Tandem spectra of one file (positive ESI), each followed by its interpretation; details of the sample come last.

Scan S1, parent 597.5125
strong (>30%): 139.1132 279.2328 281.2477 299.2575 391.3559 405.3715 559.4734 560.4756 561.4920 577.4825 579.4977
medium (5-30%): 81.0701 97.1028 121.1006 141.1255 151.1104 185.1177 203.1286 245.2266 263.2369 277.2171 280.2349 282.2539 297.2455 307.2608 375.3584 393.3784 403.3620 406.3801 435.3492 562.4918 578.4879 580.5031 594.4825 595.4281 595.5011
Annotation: Losses from the precursor: 2 H2O to 561.4920. Best ion formula, uncertain: C36H69O6+. This scan alone may not settle the call. Eluted at 354 s.

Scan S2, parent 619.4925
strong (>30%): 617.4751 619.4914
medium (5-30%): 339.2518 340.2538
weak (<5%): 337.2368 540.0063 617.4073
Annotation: Best ion formula, uncertain: C36H68NaO6+. This ion alone may not settle the call. Eluted at 355 s.

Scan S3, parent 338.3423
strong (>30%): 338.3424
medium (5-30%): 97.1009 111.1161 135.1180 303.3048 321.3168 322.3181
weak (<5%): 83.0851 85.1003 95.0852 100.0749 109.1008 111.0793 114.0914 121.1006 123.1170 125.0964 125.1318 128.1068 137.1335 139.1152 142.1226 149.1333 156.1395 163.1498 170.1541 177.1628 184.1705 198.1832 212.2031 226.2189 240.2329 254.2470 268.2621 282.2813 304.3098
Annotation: Losses from the precursor: H2O + NH3 to 303.3048. A weak lead: FA 22:1 amide, C22H43NO, [M+H]+. Eluted at 356 s.

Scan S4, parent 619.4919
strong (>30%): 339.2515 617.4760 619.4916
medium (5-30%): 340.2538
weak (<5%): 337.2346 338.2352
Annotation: Best ion formula, uncertain: C36H68NaO6+. This ion alone may not settle the call. Eluted at 356 s.

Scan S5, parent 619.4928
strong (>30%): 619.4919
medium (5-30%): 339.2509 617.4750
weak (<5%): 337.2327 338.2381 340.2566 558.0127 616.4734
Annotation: Best ion formula, uncertain: C36H68NaO6+. This ion alone may not settle the call. Eluted at 357 s.

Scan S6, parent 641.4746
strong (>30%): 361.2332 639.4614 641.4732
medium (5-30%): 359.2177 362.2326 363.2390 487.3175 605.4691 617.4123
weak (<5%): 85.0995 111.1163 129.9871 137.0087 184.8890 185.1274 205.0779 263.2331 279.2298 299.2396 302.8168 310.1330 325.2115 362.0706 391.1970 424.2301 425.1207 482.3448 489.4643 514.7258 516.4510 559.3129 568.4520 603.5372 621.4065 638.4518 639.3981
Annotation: Best ion formula, uncertain: C40H65O6+. This scan alone may not settle the call. Eluted at 357 s.

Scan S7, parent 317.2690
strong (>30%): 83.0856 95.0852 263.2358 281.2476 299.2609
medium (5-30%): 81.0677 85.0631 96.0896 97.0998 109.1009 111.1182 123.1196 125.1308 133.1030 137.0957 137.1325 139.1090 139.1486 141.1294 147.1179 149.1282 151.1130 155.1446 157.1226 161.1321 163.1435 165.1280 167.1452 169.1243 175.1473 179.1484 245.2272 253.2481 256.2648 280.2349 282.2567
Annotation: Losses from the precursor: 2 H2O to 281.2476, 3 H2O to 263.2358. Ion formula C18H37O4+; adduct and structure open. This scan alone may not settle the call. Eluted at 358 s.

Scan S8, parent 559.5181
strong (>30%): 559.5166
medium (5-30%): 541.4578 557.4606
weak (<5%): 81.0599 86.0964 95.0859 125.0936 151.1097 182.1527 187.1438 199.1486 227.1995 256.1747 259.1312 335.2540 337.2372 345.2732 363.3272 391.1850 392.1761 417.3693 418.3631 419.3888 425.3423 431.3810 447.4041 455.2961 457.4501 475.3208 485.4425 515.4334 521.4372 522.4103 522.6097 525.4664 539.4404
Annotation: Best ion formula, uncertain: C34H68N2NaO2+. This ion alone may not settle the call. Eluted at 360 s.

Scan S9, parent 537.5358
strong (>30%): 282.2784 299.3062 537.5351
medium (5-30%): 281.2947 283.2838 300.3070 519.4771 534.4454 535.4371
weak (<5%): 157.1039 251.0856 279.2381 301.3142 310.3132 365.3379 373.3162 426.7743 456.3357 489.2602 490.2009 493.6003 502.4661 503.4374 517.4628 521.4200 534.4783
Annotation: Tentatively N-[2-(hexadecanoylamino)ethyl]hexadecanamide, CCCCCCCCCCCCCCCC(=O)NCCNC(=O)CCCCCCCCCCCCCCC or a related isomer (C34H68N2O2, [M+H]+). This scan alone may not settle the call. Eluted at 360 s.
Structure candidates for C34H68N2O2 [M+H]+, most likely first: N-[2-(hexadecanoylamino)ethyl]hexadecanamide, CCCCCCCCCCCCCCCC(=O)NCCNC(=O)CCCCCCCCCCCCCCC 63% | other 37%

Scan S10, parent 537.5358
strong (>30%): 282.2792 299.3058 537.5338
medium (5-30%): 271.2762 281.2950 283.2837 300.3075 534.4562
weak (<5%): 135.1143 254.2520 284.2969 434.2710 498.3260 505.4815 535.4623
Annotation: Tentatively N-[2-(hexadecanoylamino)ethyl]hexadecanamide, CCCCCCCCCCCCCCCC(=O)NCCNC(=O)CCCCCCCCCCCCCCC or a related isomer (C34H68N2O2, [M+H]+). This scan alone may not settle the call. Eluted at 361 s.
Structure candidates for C34H68N2O2 [M+H]+, most likely first: N-[2-(hexadecanoylamino)ethyl]hexadecanamide, CCCCCCCCCCCCCCCC(=O)NCCNC(=O)CCCCCCCCCCCCCCC 63% | other 37%

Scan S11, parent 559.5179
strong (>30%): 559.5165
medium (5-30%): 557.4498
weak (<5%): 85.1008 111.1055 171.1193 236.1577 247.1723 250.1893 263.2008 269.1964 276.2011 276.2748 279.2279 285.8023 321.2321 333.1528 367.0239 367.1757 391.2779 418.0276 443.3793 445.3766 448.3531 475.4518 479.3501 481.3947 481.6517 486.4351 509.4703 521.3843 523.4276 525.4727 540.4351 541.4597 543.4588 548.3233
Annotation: Best ion formula, uncertain: C34H68N2NaO2+. This ion alone may not settle the call. Eluted at 361 s.

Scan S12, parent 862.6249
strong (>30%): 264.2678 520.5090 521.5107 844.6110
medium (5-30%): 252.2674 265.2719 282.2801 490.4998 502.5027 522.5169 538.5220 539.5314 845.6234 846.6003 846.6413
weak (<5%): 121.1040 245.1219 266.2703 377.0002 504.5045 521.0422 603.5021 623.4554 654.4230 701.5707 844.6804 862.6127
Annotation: Losses from the precursor: H2O to 844.6110. A weak lead: Hex2Cer 34:1;O2, C46H87NO13, [M+H]+. Eluted at 363 s.

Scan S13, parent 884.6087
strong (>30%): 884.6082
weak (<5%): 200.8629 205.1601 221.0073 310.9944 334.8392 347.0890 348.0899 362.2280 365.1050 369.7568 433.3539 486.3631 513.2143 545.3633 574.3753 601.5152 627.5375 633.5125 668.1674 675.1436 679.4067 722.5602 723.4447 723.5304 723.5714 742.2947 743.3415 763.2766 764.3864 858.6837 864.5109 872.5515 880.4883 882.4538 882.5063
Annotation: Best ion formula, uncertain: C46H87NNaO13+. This ion alone may not settle the call. Eluted at 366 s.

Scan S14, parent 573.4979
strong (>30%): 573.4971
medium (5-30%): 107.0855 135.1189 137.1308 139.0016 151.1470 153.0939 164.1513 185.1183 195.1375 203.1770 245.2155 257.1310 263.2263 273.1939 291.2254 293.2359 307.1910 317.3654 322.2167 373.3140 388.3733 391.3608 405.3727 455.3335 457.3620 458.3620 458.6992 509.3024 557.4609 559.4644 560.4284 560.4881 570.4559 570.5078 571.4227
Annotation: Fragments with one fitting formula: 107.0855 C8H11+. No confident formula. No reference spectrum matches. Eluted at 366 s.

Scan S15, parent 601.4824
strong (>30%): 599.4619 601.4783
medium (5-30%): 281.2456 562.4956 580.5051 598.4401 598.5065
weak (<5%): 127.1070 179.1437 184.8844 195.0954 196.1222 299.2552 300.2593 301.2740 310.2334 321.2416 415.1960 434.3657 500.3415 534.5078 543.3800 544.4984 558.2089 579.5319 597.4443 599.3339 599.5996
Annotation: Best ion formula, uncertain: C38H65O5+. Eluted at 367 s.

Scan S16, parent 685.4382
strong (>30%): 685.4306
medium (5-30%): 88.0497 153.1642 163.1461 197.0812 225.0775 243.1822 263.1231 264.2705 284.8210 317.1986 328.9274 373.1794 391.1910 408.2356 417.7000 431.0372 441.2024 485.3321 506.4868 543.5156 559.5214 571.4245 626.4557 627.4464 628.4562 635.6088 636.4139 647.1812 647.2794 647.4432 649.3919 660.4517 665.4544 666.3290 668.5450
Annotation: Best ion formula, uncertain: C42H63NaO4P+. This ion alone may not settle the call. Eluted at 370 s.

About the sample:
Source: Homo sapiens
MS platform: maXis
Preparation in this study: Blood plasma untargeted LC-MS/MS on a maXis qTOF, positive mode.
Sample: material: blood plasma; method: LC-MS/MS positive mode maXis; treatment: probe drugs (omeprazole, dextromethorphan, caffeine, midazolam); clinical group: before antibiotics; time: 000 min after dosing
Study: INN - Drug Metabolism Blood
